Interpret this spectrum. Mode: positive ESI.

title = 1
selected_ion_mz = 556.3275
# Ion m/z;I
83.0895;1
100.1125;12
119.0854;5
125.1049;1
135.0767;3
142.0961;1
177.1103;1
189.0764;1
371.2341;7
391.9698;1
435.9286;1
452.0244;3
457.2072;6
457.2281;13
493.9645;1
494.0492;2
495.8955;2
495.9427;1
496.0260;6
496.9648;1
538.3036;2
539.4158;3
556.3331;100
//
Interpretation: By mass alone: 119.0854 C9H11+, 100.1125 C6H14N+. tR 44 s.

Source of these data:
Sample metadata: run type: standard; material: lipid standards; method: reversed-phase LC-MS, positive mode, QTOF
Study: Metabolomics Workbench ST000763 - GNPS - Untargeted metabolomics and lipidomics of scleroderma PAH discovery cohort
